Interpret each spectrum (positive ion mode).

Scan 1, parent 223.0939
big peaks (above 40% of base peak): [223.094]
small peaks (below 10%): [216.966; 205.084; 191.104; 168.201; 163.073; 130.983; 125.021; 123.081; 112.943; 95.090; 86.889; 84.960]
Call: Ion formula probably C10H16NaO4+.

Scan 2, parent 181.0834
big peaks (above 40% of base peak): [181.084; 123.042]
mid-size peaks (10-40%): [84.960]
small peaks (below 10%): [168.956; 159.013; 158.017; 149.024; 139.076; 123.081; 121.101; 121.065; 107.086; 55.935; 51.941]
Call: Ion formula probably C8H14NaO3+.
Peak formulas, by exact mass: 181.084 = C8H14NaO3+ precursor; 123.081 = C8H11O+ loss of H3NaO2; 123.042 = C5H8NaO2+ loss of C3H6O
Possible structures for C8H14O3 [M+Na]+ (probability): 1-hydroxypropyl 2-methylbut-2-enoate, CC=C(C)C(=O)OC(O)CC: 27%; 4-hydroxy-4-methylheptane-2,6-dione, CC(=O)CC(C)(O)CC(C)=O: 9%; 1-hydroxypropyl 3-methylbut-2-enoate, CCC(O)OC(=O)C=C(C)C: 7%; 6-hydroxy-6-methylheptane-2,4-dione, CC(=O)CC(=O)CC(C)(C)O: 6%; something else: 51%

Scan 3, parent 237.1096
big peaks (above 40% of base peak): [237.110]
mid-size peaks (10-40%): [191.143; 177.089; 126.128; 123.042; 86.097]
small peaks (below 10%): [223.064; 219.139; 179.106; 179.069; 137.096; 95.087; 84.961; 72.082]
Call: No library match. No confident formula. Precursor loses C2H4O2 to 177.089. Low-mass fragments fit 137.096 C9H13O+.

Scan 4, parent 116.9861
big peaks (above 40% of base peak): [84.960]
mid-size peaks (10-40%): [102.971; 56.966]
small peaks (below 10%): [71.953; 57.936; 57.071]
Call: Reads as inorganic or metal-containing ion.

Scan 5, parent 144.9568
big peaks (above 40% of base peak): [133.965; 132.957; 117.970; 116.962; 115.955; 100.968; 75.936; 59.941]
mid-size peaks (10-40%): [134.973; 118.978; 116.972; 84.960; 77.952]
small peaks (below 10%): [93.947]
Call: Reads as inorganic or metal-containing ion.

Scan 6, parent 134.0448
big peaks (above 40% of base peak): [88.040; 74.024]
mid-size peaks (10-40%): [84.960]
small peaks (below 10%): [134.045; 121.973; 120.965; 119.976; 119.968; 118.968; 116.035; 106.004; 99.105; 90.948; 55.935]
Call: Tentatively Aspartic acid, NC(CC(=O)O)C(=O)O (C4H7NO4, [M+H]+). The call may need more than this one scan.
Peak formulas, by exact mass: 134.045 = C4H8NO4+ precursor; 116.035 = C4H6NO3+ loss of H2O; 88.040 = C3H6NO2+ loss of CH2O2; 74.024 = C2H4NO2+ loss of C2H4O2
Possible structures for C4H7NO4 [M+H]+ (probability): Aspartic acid, NC(CC(=O)O)C(=O)O: 68%; something else: 32%

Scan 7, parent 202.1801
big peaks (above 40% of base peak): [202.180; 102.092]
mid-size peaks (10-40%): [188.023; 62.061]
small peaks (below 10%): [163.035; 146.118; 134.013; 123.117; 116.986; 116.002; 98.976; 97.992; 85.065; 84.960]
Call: Likely 4-Hydroxy-1-(2-hydroxyethyl)-2,2,6,6-tetramethylpiperidine, CC1(C)CC(O)CC(C)(C)N1CCO (C11H23NO2, [M+H]+).
Peak formulas, by exact mass: 202.180 = C11H24NO2+ precursor; 123.117 = C9H15+ loss of C2H9NO2; 102.092 = C5H12NO+ loss of C6H12O; 85.065 = C5H9O+ loss of C6H15NO; 62.061 = C2H8NO+ loss of C9H16O
Possible structures for C11H23NO2 [M+H]+ (probability): 4-Hydroxy-1-(2-hydroxyethyl)-2,2,6,6-tetramethylpiperidine, CC1(C)CC(O)CC(C)(C)N1CCO: 76%; 1-(2-hydroxyethyl)-2,2,5,6-tetramethylpiperidin-4-ol, CC1C(O)CC(C)(C)N(CCO)C1C: 4%; 1-(2-hydroxyethyl)-2,2,5,5-tetramethylpiperidin-4-ol, CC1(C)CN(CCO)C(C)(C)CC1O: 4%; something else: 16%

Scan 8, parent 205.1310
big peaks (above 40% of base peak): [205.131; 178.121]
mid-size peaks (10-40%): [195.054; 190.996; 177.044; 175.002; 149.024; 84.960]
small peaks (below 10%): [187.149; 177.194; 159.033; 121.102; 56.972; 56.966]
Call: Ion formula probably C10H18N2NaO+.

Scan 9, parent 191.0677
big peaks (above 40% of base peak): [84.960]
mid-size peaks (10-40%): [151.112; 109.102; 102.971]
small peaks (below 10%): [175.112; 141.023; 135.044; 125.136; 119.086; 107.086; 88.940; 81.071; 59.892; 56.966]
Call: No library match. No confident formula. Low-mass fragments fit 81.071 C6H9+.

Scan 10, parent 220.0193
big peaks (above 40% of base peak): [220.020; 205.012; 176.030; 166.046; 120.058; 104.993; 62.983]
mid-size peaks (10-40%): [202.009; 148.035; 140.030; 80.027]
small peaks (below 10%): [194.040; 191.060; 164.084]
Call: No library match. No confident formula. Precursor loses H2O to 202.009, CO2 to 176.030.

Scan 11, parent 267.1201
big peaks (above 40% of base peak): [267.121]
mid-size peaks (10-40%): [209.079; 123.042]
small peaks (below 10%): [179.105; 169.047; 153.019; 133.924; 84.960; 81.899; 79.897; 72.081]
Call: Likely formula C12H20O5 ([M+Na]+, ion C12H20NaO5+).
Peak formulas, by exact mass: 267.121 = C12H20NaO5+ precursor; 209.079 = C9H14NaO4+ loss of C3H6O; 179.105 = C9H16NaO2+ loss of C3H4O3; 169.047 = C6H10NaO4+ loss of C6H10O; 123.042 = C5H8NaO2+ loss of C7H12O3

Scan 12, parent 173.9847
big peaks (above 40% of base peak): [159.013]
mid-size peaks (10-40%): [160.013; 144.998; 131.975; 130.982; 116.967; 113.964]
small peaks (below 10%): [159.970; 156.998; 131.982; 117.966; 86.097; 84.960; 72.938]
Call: Reads as inorganic or metal-containing ion.

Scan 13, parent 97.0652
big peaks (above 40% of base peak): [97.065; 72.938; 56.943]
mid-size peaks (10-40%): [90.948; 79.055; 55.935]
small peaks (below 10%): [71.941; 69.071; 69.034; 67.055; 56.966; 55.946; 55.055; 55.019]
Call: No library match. No confident formula. Precursor loses H2O to 79.055. Low-mass fragments fit 79.055 C6H7+.

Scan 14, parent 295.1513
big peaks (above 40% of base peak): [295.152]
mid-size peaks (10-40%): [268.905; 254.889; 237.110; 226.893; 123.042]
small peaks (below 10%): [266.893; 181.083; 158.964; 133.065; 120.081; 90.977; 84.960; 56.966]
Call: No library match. No confident formula. Low-mass fragments fit 120.081 C8H10N+. Possible markers: 120.081 (phenylalanine immonium).

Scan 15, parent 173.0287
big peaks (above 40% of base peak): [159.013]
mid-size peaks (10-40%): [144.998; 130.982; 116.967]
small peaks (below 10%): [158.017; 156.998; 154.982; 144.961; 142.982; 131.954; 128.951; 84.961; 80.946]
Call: Probably not a sample metabolite as such: magnesium adduct ion, MgC4H6N4ONa+.

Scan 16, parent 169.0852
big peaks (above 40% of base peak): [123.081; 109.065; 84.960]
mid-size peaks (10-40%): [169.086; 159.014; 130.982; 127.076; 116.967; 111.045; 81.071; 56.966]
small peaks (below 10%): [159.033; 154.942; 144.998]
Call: Likely formula C9H12O3 ([M+H]+, ion C9H13O3+).
Peak formulas, by exact mass: 169.086 = C9H13O3+ precursor; 127.076 = C7H11O2+ loss of C2H2O; 123.081 = C8H11O+ loss of CH2O2; 111.045 = C6H7O2+ loss of C3H6O; 109.065 = C7H9O+ loss of C2H4O2; 81.071 = C6H9+ loss of C3H4O3
Possible structures for C9H12O3 [M+H]+ (probability): 3-methyl-2-(3-oxobutyl)-2H-furan-5-one, CC(=O)CCC1OC(=O)C=C1C: 18%; 3,5-dimethyl-5-(2-oxopropyl)furan-2-one, CC(=O)CC1(C)C=C(C)C(=O)O1: 14%; CC(=O)CCC1=C(C)COC1=O (in silico): 7%; CC(=O)CC1OC(=O)C(C)=C1C (in silico): 3%; something else: 58%

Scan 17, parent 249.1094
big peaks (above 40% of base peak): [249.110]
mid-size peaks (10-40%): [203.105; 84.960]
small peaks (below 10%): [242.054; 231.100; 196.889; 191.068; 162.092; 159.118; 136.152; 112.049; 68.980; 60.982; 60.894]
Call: Ion formula probably C12H18NaO4+. This ion alone may not settle the call.

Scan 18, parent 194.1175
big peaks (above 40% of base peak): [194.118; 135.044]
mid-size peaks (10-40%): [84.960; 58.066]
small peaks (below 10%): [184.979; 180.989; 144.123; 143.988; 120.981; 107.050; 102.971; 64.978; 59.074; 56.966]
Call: Tentatively (4-carboxyphenyl)methyl-trimethylazanium, C[N+](C)(C)Cc1ccc(C(=O)O)cc1 (C11H16NO2, [M]+).
Peak formulas, by exact mass: 194.118 = C11H16NO2+ precursor; 135.044 = C8H7O2+ loss of C3H9N; 107.050 = C7H7O+ loss of C4H9NO; 58.066 = C3H8N+ loss of C8H8O2
Possible structures for C11H16NO2 [M]+ (probability): (4-carboxyphenyl)methyl-trimethylazanium, C[N+](C)(C)Cc1ccc(C(=O)O)cc1: 53%; (3-carboxyphenyl)methyl-trimethylazanium, C[N+](C)(C)Cc1cccc(C(=O)O)c1: 5%; something else: 42%

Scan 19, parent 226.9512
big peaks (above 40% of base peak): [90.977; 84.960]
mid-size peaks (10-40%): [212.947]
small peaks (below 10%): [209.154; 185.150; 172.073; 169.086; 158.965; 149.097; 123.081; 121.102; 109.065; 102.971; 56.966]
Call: Reads as inorganic or metal-containing ion.

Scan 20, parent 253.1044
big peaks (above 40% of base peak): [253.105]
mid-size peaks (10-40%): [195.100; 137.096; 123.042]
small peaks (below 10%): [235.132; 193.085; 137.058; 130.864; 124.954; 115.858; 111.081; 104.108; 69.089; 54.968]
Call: Ion formula probably C11H18NaO5+. The call may need more than this one scan.

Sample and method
Mass spectrometer: Q Exactive
Preparation in this study: Commercial chemical standards in 96-well plate, positive-mode ESI, Q Exactive Orbitrap LC-MS/MS.
Method: positive ESI, Q Exactive Orbitrap
Run type: standard
Study: MSMS-Chooser - GNPS00005
